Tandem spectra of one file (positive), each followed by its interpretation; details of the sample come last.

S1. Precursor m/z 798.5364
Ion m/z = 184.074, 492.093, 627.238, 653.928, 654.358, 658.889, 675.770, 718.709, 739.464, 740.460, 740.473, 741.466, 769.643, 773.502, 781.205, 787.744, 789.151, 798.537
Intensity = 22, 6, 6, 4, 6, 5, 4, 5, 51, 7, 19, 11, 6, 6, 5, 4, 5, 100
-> A weak lead: PC 34:1, C42H82NO8P, [M+K]+. This ion alone may not settle the call. The spectrum may be mixed. Retention 742 s. CE 15.
Annotated peaks: 739.464 C39H73KO8P+ (C3H9N lost); 740.460 C38H72KNO8P+ (C4H10 lost); 798.537 C42H82KNO8P+ precursor

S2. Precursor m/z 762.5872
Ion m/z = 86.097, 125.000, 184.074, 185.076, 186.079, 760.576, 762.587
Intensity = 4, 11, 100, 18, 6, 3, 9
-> Probably PC 34:1, C42H82NO8P, as [M+H]+. What was isolated is the M+2 isotope of that ion. The spectrum may be mixed. Retention 744 s. CE 15.

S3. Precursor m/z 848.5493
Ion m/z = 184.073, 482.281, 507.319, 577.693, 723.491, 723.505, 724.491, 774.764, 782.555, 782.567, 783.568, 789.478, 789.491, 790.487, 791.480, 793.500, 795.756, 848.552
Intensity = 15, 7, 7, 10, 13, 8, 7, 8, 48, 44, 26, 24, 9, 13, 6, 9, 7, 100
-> Tentative composition C46H84KNO8P+. This ion alone may not settle the call. The spectrum may be mixed. Retention 744 s. CE 15.

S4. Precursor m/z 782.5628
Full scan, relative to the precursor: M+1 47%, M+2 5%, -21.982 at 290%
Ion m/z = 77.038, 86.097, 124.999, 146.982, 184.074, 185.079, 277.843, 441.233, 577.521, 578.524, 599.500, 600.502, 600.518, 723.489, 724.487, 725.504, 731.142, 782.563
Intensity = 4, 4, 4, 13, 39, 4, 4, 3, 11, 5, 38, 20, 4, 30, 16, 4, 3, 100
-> Tentative composition C42H82NNaO8P+. Retention 748 s. CE 15.
Annotated peaks: 77.038 C6H5+; 86.097 C5H12N+; 146.982 C2H5NaO4P+; 723.489 C39H73NaO8P+ (C3H9N lost); 724.487 C38H72NNaO8P+ (C4H10 lost); 782.563 C42H82NNaO8P+ precursor

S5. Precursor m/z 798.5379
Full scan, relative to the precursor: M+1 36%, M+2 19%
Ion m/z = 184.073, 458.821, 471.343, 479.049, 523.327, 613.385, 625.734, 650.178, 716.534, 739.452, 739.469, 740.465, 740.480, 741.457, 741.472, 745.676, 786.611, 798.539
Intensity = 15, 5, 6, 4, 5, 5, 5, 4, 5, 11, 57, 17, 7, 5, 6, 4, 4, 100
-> Probably PC 34:1, C42H82NO8P, as [M+K]+. This ion alone may not settle the call. Retention 751 s. CE 15.
Annotated peaks: 716.534 C38H80KNO6P+ (C4H2O2 lost); 739.469 C39H73KO8P+ (C3H9N lost); 740.465 C38H72KNO8P+ (C4H10 lost); 798.539 C42H82KNO8P+ precursor

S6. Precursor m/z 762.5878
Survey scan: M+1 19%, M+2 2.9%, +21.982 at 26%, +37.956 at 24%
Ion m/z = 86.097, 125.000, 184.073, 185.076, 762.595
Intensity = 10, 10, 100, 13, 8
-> Probably PC 34:1, C42H82NO8P, as [M+H]+. What was isolated is the M+2 isotope of that ion. Retention 751 s. CE 15.

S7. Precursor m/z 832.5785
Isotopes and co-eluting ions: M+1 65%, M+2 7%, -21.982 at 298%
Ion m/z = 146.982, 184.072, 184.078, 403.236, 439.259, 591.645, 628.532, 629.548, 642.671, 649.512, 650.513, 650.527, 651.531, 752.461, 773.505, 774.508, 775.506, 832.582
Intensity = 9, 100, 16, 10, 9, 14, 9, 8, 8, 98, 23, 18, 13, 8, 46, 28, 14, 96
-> Tentative composition C46H84NNaO8P+. This scan alone may not settle the call. Retention 752 s. CE 15.
Annotated peaks: 146.982 C2H5NaO4P+; 403.236 C22H37NaO3P+; 774.508 C42H74NNaO8P+ (C4H10 lost); 832.582 C46H84NNaO8P+ precursor

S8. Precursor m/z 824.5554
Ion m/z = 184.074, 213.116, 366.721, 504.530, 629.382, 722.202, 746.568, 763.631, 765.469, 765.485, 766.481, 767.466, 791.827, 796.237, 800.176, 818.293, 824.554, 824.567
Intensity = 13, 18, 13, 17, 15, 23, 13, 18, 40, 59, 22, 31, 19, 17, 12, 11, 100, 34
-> Ion formula C44H84KNO8P+; adduct and structure open. This ion alone may not settle the call. The spectrum may be mixed. Retention 753 s. CE 15.

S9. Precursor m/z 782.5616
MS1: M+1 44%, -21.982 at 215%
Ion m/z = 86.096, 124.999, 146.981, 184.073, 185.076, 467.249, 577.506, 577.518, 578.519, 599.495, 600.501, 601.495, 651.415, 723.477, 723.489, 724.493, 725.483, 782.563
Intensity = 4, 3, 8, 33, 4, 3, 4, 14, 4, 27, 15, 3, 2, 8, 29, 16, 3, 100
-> Tentative composition C42H82NNaO8P+. Class: Glycerophospholipids. Retention 756 s. CE 15.
Annotated peaks: 86.096 C5H12N+; 146.981 C2H5NaO4P+; 723.489 C39H73NaO8P+ (C3H9N lost); 724.493 C38H72NNaO8P+ (C4H10 lost); 782.563 C42H82NNaO8P+ precursor

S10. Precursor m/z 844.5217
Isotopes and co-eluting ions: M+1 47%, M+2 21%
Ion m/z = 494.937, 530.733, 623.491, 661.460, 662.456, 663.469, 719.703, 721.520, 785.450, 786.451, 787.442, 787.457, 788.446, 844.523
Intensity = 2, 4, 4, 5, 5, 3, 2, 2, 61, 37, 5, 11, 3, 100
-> A weak lead: PC 38:6, C46H80NO8P, [M+K]+. This ion alone may not settle the call. Retention 768 s. CE 15.
Annotated peaks: 785.450 C43H71KO8P+ (C3H9N lost); 786.451 C42H70KNO8P+ (C4H10 lost); 787.457 C42H71KNO8P+•; 844.523 C46H80KNO8P+ precursor

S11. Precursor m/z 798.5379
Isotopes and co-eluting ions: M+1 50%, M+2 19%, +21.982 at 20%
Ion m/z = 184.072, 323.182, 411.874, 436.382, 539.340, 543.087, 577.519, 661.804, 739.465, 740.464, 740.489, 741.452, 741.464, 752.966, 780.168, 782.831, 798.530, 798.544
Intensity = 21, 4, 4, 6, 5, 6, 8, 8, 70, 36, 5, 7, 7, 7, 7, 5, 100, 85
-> A weak lead: PC 34:1, C42H82NO8P, [M+K]+. This ion alone may not settle the call. Retention 773 s. CE 15.
Annotated peaks: 436.382 C27H50NO3+; 577.519 C37H69O4+; 739.465 C39H73KO8P+ (C3H9N lost); 740.464 C38H72KNO8P+ (C4H10 lost); 798.544 C42H82KNO8P+ precursor

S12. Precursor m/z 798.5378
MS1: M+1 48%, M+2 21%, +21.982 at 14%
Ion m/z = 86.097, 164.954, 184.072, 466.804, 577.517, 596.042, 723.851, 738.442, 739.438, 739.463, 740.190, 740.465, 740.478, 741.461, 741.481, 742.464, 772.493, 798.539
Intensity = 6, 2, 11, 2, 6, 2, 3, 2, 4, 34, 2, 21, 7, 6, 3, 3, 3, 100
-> Tentative composition C45H78NNaO7P+. This scan alone may not settle the call. Retention 781 s. CE 15.
Annotated peaks: 86.097 C5H12N+; 184.072 C10H11NNaO+; 740.465 C41H68NNaO7P+ (C4H10 lost); 740.478 C42H70NaO7P+•; 798.539 C45H78NNaO7P+ precursor

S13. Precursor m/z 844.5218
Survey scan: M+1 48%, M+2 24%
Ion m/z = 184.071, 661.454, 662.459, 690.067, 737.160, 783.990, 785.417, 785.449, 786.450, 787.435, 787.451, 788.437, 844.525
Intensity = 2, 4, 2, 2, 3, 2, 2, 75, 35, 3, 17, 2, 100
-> Probably PC 38:6, C46H80NO8P, as [M+K]+. This ion alone may not settle the call. Retention 785 s. CE 15.
Annotated peaks: 785.449 C43H71KO8P+ (C3H9N lost); 844.525 C46H80KNO8P+ precursor

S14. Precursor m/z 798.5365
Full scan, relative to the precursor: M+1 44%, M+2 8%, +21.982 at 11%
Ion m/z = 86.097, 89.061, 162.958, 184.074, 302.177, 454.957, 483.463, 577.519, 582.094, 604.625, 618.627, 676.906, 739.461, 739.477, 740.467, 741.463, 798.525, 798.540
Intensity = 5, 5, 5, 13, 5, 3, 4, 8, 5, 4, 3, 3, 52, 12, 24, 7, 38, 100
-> Tentative composition C42H82KNO8P+. This ion alone may not settle the call. Retention 790 s. CE 15.

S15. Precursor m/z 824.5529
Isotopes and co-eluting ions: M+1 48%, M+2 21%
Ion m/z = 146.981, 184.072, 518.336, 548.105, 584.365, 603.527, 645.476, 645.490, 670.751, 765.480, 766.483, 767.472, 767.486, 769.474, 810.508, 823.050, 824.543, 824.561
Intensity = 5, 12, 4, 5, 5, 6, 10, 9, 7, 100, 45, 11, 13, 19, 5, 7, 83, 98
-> A weak lead: PC 36:2, C44H84NO8P, [M+K]+. This ion alone may not settle the call. Retention 794 s. CE 15.
Annotated peaks: 518.336 C25H54KNO5P+; 645.476 C38H71KO3P+ (C6H13NO5 lost); 765.480 C41H75KO8P+ (C3H9N lost); 824.561 C44H84KNO8P+ precursor

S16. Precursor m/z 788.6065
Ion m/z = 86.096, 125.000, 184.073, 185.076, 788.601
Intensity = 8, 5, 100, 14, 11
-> Tentative composition C44H85NO8P+. Class: Glycerophospholipids. What was isolated is the M+2 isotope of that ion. The spectrum may be mixed. Retention 794 s. CE 15.

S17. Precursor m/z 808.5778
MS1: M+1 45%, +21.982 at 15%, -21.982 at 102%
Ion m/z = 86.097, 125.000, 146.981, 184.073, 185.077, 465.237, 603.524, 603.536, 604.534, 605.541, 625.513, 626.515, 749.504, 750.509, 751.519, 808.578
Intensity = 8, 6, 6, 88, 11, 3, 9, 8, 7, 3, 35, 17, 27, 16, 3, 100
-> Mass differences fit C3H9N to 749.504. Retention 796 s. CE 15.

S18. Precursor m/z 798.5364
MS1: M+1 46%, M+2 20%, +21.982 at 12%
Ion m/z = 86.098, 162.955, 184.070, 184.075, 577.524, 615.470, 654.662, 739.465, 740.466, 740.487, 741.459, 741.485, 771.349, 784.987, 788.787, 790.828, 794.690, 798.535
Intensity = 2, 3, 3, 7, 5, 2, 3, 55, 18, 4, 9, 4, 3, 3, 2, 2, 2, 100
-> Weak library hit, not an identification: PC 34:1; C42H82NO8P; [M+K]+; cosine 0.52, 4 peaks. Mass differences fit C3H9N to 739.465. Retention 798 s. CE 15.

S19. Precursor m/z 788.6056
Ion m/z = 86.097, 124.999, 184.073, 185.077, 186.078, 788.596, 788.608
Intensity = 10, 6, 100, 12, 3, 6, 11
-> Tentative composition C44H85NO8P+. Class: Glycerophospholipids. What was isolated is the M+2 isotope of that ion. The spectrum may be mixed. Retention 802 s. CE 15.

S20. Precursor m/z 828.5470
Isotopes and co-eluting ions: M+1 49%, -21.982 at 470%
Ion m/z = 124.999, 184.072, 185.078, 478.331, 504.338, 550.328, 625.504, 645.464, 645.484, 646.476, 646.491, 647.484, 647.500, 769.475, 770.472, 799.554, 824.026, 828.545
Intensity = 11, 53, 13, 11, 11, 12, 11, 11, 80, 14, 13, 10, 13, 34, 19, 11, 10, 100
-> Mass differences fit C3H9N to 769.475. Retention 810 s. CE 15.

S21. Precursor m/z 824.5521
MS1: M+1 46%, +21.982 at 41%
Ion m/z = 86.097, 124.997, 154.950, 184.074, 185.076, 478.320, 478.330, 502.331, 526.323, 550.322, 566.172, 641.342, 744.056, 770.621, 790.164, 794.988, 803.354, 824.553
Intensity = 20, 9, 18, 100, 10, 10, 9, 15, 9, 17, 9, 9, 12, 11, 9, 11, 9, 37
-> Probably PC 36:2, C44H84NO8P, as [M+K]+. This ion alone may not settle the call. Retention 811 s. CE 15.
Annotated peaks: 86.097 C5H12N+; 550.322 C29H52KO5P+•; 824.553 C44H84KNO8P+ precursor

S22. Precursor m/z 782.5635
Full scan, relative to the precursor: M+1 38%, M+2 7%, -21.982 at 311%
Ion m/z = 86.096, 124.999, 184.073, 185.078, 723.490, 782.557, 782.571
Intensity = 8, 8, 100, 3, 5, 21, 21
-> Tentative composition C42H82NNaO8P+. Retention 817 s. CE 15.
Annotated peaks: 86.096 C5H12N+; 723.490 C39H73NaO8P+ (C3H9N lost); 782.571 C42H82NNaO8P+ precursor

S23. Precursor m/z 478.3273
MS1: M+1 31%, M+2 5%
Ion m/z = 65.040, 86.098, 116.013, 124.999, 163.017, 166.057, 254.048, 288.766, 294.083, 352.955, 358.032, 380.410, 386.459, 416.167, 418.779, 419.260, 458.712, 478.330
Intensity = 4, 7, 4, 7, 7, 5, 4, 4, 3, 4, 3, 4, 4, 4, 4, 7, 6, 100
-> A weak lead: LPC 16:0, C24H50NO7P, [M+H-H2O]+. Retention 821 s. CE 15.

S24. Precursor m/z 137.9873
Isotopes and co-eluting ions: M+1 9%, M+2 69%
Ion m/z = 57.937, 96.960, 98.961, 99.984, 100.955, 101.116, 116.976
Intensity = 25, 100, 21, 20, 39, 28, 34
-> Likely inorganic or metal-containing ion. This scan alone may not settle the call. Retention 824 s. CE 15.

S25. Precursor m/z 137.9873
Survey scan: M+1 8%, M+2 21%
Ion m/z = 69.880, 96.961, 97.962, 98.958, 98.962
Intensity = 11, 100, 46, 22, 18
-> Likely inorganic or metal-containing ion. This scan alone may not settle the call. Retention 829 s. CE 15.

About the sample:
MS platform: Waters SYNAPT G2-S
